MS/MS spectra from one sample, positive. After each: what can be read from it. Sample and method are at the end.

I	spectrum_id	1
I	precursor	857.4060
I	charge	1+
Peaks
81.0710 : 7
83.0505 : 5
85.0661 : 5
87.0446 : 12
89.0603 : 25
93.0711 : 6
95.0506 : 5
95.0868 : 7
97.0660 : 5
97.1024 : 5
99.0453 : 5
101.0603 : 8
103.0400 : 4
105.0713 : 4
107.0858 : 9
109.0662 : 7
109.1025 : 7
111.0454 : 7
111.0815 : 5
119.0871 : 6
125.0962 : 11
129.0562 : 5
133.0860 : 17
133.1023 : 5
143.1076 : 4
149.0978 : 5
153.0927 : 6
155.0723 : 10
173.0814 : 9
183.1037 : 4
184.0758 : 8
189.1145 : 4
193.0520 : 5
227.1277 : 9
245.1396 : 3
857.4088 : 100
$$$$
Small ions: 143.1076 C8H15O2+, 125.0962 C8H13O+, 107.0858 C8H11+, 101.0603 C5H9O2+, 89.0603 C4H9O2+, 87.0446 C4H7O2+. Commonly read as 89.0603 (polyethylene glycol unit), though other structures fit. No confident formula. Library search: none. Elutes at 5.0 min.

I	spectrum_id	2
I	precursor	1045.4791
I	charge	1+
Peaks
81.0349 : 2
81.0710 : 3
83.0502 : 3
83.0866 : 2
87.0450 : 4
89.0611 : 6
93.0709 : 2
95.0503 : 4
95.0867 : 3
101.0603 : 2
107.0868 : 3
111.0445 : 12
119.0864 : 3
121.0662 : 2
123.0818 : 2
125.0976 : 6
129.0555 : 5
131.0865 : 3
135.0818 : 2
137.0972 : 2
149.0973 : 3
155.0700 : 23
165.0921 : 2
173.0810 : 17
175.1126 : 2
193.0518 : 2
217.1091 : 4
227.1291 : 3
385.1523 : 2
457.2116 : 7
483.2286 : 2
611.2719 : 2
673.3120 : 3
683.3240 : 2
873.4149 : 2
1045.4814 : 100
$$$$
Small ions: 165.0921 C10H13O2+, 131.0865 C10H11+, 129.0555 C6H9O3+, 119.0864 C9H11+, 111.0445 C6H7O2+, 101.0603 C5H9O2+, 87.0450 C4H7O2+. No confident formula. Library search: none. Elutes at 5.0 min.

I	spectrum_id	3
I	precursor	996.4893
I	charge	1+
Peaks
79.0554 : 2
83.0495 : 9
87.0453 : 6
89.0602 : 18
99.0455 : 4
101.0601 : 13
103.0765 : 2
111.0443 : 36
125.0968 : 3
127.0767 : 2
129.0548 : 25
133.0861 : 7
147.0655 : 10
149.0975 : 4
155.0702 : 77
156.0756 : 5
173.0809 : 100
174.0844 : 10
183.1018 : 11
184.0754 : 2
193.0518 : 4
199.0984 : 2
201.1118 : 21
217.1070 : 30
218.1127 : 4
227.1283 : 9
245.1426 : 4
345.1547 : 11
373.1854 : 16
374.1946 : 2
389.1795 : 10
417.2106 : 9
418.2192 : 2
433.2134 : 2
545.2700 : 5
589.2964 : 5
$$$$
Small ions: 129.0548 C6H9O3+, 111.0443 C6H7O2+, 101.0601 C5H9O2+, 89.0602 C4H9O2+, 83.0495 C5H7O+. Commonly read as 89.0602 (polyethylene glycol unit), though other structures fit. No confident formula. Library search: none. Elutes at 5.0 min.

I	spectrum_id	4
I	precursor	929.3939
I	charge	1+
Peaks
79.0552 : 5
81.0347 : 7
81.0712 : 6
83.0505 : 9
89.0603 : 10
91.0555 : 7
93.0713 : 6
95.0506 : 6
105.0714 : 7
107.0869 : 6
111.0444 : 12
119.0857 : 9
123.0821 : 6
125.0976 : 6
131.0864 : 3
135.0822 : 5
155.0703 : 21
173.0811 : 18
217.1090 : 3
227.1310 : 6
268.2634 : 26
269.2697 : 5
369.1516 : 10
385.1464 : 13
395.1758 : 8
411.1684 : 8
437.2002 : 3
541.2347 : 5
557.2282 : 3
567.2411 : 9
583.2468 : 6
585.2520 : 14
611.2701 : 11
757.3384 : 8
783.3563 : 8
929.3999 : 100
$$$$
Small ions: 131.0864 C10H11+, 119.0857 C9H11+, 111.0444 C6H7O2+, 89.0603 C4H9O2+, 79.0552 C6H7+. Commonly read as 89.0603 (polyethylene glycol unit), though other structures fit. No confident formula. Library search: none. Elutes at 4.9 min.

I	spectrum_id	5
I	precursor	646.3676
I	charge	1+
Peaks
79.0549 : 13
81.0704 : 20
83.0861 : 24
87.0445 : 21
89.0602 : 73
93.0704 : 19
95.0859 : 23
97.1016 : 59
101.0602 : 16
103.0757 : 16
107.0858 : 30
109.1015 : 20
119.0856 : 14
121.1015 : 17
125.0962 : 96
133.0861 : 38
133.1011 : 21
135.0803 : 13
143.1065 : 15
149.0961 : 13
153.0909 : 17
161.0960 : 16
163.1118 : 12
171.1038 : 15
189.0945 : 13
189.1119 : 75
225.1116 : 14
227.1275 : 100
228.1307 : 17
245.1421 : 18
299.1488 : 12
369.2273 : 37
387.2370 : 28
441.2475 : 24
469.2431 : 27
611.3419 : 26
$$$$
Small ions: 121.1015 C9H13+, 119.0856 C9H11+, 109.1015 C8H13+, 107.0858 C8H11+, 103.0757 C5H11O2+, 101.0602 C5H9O2+, 97.1016 C7H13+, 95.0859 C7H11+, 93.0704 C7H9+, 89.0602 C4H9O2+, 87.0445 C4H7O2+, 83.0861 C6H11+, 81.0704 C6H9+, 79.0549 C6H7+. Commonly read as 89.0602 (polyethylene glycol unit), though other structures fit. No confident formula. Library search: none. Elutes at 4.9 min.

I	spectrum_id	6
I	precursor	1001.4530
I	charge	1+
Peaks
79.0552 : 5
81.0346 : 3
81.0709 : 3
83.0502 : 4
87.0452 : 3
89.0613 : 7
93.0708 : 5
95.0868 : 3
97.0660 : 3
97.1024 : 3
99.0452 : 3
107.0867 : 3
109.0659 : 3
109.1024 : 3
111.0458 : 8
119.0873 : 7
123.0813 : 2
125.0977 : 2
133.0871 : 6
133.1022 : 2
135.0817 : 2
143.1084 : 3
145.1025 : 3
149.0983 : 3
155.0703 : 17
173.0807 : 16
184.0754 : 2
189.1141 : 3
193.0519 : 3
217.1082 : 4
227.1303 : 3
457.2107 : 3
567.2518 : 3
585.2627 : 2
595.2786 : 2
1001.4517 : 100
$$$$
Small ions: 123.0813 C8H11O+, 93.0708 C7H9+. No confident formula. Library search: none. Elutes at 5.0 min.

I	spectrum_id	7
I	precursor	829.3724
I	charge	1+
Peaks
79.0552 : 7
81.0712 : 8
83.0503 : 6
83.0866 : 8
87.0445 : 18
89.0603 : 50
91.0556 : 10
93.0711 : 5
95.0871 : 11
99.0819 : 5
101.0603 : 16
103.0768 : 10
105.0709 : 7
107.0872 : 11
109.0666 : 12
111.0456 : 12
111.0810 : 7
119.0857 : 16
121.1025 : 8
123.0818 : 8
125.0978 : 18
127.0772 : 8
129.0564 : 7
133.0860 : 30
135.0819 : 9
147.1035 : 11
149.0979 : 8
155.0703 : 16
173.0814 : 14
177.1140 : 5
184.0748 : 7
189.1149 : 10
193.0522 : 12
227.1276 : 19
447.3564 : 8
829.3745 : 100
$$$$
Small ions: 119.0857 C9H11+, 111.0810 C7H11O+, 101.0603 C5H9O2+, 89.0603 C4H9O2+, 87.0445 C4H7O2+. Commonly read as 89.0603 (polyethylene glycol unit), though other structures fit. No confident formula. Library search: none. Elutes at 4.9 min.

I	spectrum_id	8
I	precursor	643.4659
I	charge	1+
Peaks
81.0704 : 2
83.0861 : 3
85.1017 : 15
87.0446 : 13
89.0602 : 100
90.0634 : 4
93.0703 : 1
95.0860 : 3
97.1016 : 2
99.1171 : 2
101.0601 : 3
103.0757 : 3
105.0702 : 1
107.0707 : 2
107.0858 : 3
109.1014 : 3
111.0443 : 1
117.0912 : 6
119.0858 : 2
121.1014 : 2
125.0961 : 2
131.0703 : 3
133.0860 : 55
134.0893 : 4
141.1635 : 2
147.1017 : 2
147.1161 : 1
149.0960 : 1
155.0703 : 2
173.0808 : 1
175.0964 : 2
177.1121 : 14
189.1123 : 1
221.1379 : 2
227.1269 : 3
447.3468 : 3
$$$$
Ion C32H67O12+, likely [M+H]+ of C32H66O12; structure open. A better scan would help confirm this. Estimated probability 0.76. Elutes at 5.2 min.
Structure candidates for C32H66O12 [M+H]+, most likely first: 32% CCCCCCCCCCOCCOCCOCCOCCOCCOCCOCCOCCOCCOCCOCCO | 3% CC(C)CCCCCCCOCCOCCOCCOCCOCCOCCOCCOCCOCCOCCOCCO | 65% other
Peaks: 85.1017 C6H13+ | 87.0446 C4H7O2+ | 89.0602 C4H9O2+ | 117.0912 C6H13O2+ | 177.1121 C8H17O4+

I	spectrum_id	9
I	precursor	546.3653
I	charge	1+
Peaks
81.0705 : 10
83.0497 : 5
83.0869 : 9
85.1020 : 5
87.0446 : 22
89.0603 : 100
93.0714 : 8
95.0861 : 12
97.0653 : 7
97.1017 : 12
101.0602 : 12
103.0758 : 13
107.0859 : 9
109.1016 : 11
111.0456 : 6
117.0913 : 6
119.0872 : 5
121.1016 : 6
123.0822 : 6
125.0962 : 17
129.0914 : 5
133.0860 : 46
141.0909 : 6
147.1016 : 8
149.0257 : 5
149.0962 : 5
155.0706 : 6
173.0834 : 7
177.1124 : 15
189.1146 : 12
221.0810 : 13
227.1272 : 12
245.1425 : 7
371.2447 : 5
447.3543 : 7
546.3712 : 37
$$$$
Small ions: 155.0706 C8H11O3+, 129.0914 C7H13O2+, 121.1016 C9H13+, 117.0913 C6H13O2+, 109.1016 C8H13+, 107.0859 C8H11+, 103.0758 C5H11O2+, 101.0602 C5H9O2+, 97.1017 C7H13+, 97.0653 C6H9O+, 95.0861 C7H11+, 89.0603 C4H9O2+, 87.0446 C4H7O2+, 83.0497 C5H7O+, 81.0705 C6H9+. Commonly read as 89.0603 (polyethylene glycol unit), though other structures fit. Tentative formulas, best first: C28H52NO9+ (score 0.26, explains 93%). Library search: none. Elutes at 5.1 min.

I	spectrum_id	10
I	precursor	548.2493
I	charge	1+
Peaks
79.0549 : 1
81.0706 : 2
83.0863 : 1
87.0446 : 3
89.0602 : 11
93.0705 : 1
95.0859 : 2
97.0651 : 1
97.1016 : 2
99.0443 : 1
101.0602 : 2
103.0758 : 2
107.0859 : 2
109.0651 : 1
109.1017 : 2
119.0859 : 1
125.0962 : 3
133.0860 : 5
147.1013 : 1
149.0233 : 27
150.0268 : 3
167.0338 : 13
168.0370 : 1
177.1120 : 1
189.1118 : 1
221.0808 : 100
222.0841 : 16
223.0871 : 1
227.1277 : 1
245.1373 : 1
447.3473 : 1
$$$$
Best ion formula, uncertain: C28H38NO10+. Another ion of the same compound would help confirm this. Estimated probability 0.72. Elutes at 5.0 min.
Peaks: 89.0602 C4H9O2+ | 149.0233 C8H5O3+ | 167.0338 C8H7O4+ | 221.0808 C12H13O4+

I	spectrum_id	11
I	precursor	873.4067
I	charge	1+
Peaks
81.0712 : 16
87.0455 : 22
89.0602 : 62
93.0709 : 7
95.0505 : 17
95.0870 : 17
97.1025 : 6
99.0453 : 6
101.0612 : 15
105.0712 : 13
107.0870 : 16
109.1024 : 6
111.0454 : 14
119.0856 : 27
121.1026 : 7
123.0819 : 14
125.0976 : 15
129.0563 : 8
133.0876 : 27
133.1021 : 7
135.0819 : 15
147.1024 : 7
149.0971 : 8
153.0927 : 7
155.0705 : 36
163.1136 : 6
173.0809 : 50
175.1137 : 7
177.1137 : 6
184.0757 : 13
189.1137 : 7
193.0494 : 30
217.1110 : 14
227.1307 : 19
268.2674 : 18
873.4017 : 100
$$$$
Small ions: 155.0705 C8H11O3+, 149.0971 C10H13O+, 147.1024 C7H15O3+, 119.0856 C9H11+, 89.0602 C4H9O2+. Commonly read as 89.0602 (polyethylene glycol unit), though other structures fit. No confident formula. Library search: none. Elutes at 4.9 min.

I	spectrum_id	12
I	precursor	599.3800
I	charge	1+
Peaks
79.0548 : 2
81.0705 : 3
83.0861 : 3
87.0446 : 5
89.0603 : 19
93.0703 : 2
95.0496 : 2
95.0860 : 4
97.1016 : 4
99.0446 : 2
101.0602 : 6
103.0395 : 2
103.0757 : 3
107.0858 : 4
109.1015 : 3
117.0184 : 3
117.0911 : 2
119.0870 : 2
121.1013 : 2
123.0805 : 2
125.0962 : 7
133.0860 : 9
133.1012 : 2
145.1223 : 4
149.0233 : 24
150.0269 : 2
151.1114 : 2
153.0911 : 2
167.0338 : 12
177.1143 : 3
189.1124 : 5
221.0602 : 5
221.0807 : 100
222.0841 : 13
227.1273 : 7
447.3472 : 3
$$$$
Small ions: 125.0962 C8H13O+, 101.0602 C5H9O2+, 89.0603 C4H9O2+. Commonly read as 89.0603 (polyethylene glycol unit), though other structures fit. No confident formula. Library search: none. Elutes at 5.1 min.

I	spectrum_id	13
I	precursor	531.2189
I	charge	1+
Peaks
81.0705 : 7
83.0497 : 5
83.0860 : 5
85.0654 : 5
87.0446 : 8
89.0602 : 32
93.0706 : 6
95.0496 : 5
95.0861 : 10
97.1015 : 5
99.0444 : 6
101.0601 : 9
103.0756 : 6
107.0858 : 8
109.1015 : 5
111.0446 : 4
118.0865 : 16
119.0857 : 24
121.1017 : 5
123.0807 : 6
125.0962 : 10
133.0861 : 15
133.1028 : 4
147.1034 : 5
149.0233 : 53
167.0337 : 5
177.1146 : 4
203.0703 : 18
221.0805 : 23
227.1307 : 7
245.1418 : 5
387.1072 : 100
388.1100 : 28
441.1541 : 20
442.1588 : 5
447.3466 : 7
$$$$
Tentative formulas, best first: C23H35N2O12+ (score 0.58, explains 91%). Under C23H35N2O12+: fragments: 387.1072 C20H19O8+, 221.0805 C12H13O4+, 203.0703 C12H11O3+, 167.0337 C8H7O4+, 149.0233 C8H5O3+, 125.0962 C8H13O+, 123.0807 C8H11O+, 121.1017 C9H13+, 119.0857 C9H11+, 118.0865 C5H12NO2+, 111.0446 C6H7O2+, 109.1015 C8H13+, 107.0858 C8H11+, 103.0756 C5H11O2+, 101.0601 C5H9O2+, 99.0444 C5H7O2+, 97.1015 C7H13+, 95.0861 C7H11+, 95.0496 C6H7O+, 93.0706 C7H9+, 89.0602 C4H9O2+, 87.0446 C4H7O2+, 85.0654 C5H9O+, 83.0860 C6H11+, 83.0497 C5H7O+, 81.0705 C6H9+. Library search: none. Elutes at 4.9 min.

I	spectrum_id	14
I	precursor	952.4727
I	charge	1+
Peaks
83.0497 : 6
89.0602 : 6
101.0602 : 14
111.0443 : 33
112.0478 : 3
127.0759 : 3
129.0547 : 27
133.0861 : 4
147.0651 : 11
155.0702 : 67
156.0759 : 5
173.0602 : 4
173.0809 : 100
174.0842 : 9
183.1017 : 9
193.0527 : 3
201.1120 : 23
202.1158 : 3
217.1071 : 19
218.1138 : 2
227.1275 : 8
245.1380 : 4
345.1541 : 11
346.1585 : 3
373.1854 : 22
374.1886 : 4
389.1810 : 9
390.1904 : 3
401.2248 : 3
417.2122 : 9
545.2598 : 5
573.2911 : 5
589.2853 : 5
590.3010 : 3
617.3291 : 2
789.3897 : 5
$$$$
Small ions: 129.0547 C6H9O3+, 111.0443 C6H7O2+, 101.0602 C5H9O2+, 89.0602 C4H9O2+, 83.0497 C5H7O+. No confident formula. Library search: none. Elutes at 5.0 min.

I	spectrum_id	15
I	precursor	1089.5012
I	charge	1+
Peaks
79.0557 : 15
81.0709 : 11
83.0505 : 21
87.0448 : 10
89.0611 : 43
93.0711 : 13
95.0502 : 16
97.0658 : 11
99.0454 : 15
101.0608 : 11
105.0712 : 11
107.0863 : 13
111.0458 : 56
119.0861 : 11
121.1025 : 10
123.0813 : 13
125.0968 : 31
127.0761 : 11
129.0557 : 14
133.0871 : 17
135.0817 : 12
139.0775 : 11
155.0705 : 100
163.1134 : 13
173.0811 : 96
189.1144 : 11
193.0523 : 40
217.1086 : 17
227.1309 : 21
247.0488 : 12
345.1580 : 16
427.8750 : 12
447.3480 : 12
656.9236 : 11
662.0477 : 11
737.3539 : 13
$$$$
Small ions: 155.0705 C8H11O3+, 127.0761 C7H11O2+, 125.0968 C8H13O+, 123.0813 C8H11O+, 119.0861 C9H11+, 107.0863 C8H11+, 87.0448 C4H7O2+. No confident formula. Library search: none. Elutes at 5.0 min.

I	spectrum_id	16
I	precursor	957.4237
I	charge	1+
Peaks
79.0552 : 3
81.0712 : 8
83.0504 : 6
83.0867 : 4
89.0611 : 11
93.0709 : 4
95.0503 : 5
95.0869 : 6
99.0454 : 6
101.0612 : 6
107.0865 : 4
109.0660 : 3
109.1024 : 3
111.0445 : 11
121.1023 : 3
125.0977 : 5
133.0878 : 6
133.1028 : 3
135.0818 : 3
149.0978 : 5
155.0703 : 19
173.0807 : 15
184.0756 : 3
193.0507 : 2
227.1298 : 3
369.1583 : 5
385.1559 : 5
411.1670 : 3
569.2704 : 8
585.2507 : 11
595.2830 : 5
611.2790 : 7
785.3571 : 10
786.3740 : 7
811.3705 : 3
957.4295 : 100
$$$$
Losses from the precursor: C6H10O4 to 811.3705. Small ions: 111.0445 C6H7O2+, 107.0865 C8H11+. No confident formula. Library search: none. Elutes at 5.0 min.

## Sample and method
Listed for the study as a whole: Homo sapiens, environmental samples
Acquired on: Orbitrap (Q-Exactive)
Preparation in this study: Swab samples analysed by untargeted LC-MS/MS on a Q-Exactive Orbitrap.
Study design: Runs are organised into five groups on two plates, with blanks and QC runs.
Material: swab
MassIVE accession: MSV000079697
